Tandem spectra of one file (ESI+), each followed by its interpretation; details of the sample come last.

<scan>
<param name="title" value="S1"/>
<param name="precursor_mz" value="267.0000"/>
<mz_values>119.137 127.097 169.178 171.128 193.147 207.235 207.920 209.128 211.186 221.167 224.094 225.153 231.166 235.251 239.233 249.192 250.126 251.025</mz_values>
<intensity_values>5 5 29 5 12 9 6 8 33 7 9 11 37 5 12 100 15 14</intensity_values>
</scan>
Reads as inorganic or metal-containing ion. A better scan would help confirm this. Observed at 55.7 min.

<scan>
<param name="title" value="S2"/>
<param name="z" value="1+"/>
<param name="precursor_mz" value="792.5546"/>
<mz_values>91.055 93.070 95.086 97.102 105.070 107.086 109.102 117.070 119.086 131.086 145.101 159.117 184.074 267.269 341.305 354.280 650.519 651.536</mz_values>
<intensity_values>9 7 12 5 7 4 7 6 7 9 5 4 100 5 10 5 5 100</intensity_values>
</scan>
Best ion formula, uncertain: C45H79NO8P+. Observed at 55.8 min.
Assigned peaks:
91.055 C7H7+
93.070 C7H9+
95.086 C7H11+
97.102 C7H13+
105.070 C8H9+
107.086 C8H11+
109.102 C8H13+
117.070 C9H9+
119.086 C9H11+
131.086 C10H11+
145.101 C11H13+
159.117 C12H15+
184.074 C5H15NO4P+
267.269 C18H35O+
341.305 C21H41O3+
354.280 C24H36NO+
651.536 C43H71O4+

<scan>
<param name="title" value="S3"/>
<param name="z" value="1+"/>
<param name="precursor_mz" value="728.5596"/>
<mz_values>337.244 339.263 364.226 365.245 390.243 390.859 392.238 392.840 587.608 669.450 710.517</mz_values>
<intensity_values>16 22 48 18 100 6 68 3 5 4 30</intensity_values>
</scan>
Ion formula C41H79NO7P+; adduct and structure open. A better scan would help confirm this. Observed at 58.5 min.

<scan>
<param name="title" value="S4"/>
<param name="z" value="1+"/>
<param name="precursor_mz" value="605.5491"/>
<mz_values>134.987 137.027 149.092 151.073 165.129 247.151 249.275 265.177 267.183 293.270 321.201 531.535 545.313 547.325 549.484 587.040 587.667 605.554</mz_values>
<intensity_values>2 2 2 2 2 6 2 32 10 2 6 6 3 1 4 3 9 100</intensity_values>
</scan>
Ion formula C39H73O4+; adduct and structure open. A better scan would help confirm this. Observed at 58.9 min.

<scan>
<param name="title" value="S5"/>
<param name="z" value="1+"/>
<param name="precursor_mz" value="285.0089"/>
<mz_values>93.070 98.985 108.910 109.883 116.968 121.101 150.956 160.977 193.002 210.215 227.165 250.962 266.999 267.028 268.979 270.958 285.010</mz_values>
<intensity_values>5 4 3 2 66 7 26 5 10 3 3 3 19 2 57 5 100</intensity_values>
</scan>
Reads as inorganic or metal-containing ion. Observed at 59.2 min.

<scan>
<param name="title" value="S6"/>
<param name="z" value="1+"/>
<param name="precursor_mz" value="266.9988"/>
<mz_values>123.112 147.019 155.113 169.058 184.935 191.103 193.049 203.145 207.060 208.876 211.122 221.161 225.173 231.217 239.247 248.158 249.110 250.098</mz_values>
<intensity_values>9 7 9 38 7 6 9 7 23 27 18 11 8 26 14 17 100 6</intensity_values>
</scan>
Reads as inorganic or metal-containing ion. A better scan would help confirm this. Observed at 59.2 min.

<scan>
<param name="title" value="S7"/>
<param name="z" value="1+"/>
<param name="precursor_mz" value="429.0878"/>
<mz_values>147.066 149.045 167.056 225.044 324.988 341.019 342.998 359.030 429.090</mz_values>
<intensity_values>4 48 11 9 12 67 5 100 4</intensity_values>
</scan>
Reads as siloxane background ion. Observed at 59.3 min.

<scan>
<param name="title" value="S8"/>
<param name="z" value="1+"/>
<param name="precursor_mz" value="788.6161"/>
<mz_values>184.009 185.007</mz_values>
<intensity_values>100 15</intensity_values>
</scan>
Best ion formula, uncertain: C44H87NO8P+. Observed at 59.5 min.

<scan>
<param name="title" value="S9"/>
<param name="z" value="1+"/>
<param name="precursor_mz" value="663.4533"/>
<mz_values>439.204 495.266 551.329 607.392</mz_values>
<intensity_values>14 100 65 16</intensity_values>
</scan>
Likely Tris(2,4-di-tert-butylphenyl)phosphate, CC(C)(C)c1ccc(OP(=O)(Oc2ccc(C(C)(C)C)cc2C(C)(C)C)Oc2ccc(C(C)(C)C)cc2C(C)(C)C)c(C(C)(C)C)c1 (C42H63O4P, [M+H]+). Observed at 59.5 min.
Assigned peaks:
439.204 C26H32O4P+
495.266 C30H40O4P+
551.329 C34H48O4P+
607.392 C38H56O4P+ (loss of C4H8)
Ranked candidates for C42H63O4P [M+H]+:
Tris(2,4-di-tert-butylphenyl)phosphate, CC(C)(C)c1ccc(OP(=O)(Oc2ccc(C(C)(C)C)cc2C(C)(C)C)Oc2ccc(C(C)(C)C)cc2C(C)(C)C)c(C(C)(C)C)c1 (80%)
tris(3,5-ditert-butylphenyl) phosphate, CC(C)(C)c1cc(OP(=O)(Oc2cc(C(C)(C)C)cc(C(C)(C)C)c2)Oc2cc(C(C)(C)C)cc(C(C)(C)C)c2)cc(C(C)(C)C)c1 (4%)
something else (16%)

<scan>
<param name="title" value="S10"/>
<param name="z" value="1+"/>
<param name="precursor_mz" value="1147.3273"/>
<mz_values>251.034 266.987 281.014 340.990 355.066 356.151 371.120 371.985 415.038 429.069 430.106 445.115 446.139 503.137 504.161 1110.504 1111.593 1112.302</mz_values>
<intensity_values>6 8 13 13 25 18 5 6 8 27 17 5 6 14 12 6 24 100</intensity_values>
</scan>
Best ion formula, uncertain: C54H60NaO26+. Observed at 60.0 min.

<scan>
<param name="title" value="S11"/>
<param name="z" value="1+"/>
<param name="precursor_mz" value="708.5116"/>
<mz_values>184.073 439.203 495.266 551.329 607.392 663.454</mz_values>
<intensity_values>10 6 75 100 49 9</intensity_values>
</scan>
Formula candidates: C44H71NO4P+, score 0.13. Observed at 60.6 min.

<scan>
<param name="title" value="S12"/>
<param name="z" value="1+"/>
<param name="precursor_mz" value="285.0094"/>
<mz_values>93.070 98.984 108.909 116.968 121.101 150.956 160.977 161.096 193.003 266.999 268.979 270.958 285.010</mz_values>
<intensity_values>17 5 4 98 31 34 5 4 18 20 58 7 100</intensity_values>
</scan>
Reads as inorganic or metal-containing ion. Observed at 61.0 min.

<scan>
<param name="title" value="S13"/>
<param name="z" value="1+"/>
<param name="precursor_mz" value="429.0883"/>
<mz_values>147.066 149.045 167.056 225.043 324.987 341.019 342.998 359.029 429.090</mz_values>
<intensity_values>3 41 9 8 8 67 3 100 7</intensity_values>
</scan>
Reads as siloxane background ion. Observed at 61.0 min.

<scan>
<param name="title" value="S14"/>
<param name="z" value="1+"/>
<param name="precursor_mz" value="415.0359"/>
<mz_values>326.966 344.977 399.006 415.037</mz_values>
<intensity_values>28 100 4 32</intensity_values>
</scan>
Reads as inorganic or metal-containing ion. Observed at 61.1 min.

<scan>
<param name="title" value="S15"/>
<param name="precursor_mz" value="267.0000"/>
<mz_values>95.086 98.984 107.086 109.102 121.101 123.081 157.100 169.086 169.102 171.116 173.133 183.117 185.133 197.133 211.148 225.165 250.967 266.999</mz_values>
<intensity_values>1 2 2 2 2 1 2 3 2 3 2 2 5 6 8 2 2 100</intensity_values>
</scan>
Unassigned. Observed at 61.1 min.

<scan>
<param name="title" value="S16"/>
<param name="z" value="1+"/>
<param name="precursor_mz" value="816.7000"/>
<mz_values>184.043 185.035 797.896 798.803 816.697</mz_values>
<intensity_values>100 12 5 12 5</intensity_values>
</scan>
Best ion formula, uncertain: C47H96N2O6P+. The selected precursor is its M+1 isotope peak. Observed at 63.9 min.

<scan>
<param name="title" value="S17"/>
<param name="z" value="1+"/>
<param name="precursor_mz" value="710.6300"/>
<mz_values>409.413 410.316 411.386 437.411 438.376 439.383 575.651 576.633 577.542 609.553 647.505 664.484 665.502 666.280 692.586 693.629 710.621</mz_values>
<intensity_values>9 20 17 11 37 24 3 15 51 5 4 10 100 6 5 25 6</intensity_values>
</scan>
Best ion formula, uncertain: C43H84NO6+. Observed at 64.2 min.

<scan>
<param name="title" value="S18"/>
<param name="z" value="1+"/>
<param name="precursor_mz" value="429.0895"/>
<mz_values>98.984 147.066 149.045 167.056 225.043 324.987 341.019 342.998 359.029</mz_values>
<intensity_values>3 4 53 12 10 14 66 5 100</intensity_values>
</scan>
Reads as siloxane background ion. Observed at 65.3 min.

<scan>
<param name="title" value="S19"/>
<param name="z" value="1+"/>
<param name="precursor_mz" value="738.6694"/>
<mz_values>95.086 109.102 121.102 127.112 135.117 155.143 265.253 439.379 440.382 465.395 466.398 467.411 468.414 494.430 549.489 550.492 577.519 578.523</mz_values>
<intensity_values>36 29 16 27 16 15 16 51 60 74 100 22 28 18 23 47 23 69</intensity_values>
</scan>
Fragments with one fitting formula: 155.143 C10H19O+, 135.117 C10H15+, 127.112 C8H15O+, 121.102 C9H13+, 109.102 C8H13+, 95.086 C7H11+. Observed at 67.0 min.

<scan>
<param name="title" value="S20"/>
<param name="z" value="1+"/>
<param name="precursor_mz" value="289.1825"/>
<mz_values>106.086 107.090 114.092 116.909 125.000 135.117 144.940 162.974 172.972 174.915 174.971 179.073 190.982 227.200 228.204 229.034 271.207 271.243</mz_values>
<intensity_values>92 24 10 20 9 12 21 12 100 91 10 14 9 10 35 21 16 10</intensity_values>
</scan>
No confident match or formula. Observed at 68.8 min.

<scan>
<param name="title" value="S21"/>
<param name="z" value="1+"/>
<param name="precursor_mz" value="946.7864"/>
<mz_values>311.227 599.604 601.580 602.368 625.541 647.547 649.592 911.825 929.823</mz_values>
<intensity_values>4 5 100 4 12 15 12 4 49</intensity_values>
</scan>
Best ion formula, uncertain: C61H104NO6+. Likely class: Glycerolipids. Observed at 69.1 min.
Assigned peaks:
625.541 C38H73O6+
647.547 C40H73NO5+•
649.592 C45H77O2+

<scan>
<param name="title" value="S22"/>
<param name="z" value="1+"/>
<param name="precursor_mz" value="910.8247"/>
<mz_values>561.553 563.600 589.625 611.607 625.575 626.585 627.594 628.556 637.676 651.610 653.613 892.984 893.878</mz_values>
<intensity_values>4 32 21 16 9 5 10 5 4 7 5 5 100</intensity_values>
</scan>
Best ion formula, uncertain: C59H108NO5+. A better scan would help confirm this. Observed at 71.4 min.

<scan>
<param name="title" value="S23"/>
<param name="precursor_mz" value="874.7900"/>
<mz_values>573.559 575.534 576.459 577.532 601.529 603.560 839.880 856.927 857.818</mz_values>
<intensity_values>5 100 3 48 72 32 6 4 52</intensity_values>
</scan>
Best ion formula, uncertain: C55H104NO6+. Some main peaks are unassigned, so the spectrum may be mixed. Observed at 73.2 min.

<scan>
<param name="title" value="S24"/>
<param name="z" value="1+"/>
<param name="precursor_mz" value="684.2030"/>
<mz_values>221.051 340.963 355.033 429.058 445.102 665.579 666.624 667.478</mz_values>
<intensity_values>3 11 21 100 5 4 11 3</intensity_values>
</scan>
Reads as siloxane background ion. A better scan would help confirm this. Observed at 75.5 min.

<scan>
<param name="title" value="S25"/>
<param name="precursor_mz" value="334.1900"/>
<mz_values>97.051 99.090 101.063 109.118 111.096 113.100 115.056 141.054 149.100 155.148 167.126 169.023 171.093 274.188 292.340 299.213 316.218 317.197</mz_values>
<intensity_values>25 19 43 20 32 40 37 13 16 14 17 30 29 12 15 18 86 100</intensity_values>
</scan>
Fragments with one fitting formula: 97.051 C3H5N4+. Observed at 80.3 min.

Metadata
Organism: Mus musculus
Mass spectrometer: LTQ Orbitrap Velos
Preparation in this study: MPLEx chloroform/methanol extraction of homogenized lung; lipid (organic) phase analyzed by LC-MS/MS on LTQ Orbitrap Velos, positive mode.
Material: lung
Method: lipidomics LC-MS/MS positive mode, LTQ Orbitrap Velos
Time: 2 days
Treatment: mock infection (PBS)
Dataset: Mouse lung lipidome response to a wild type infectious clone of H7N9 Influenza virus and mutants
Tags: omics, lipidomics, H7N9
Accession: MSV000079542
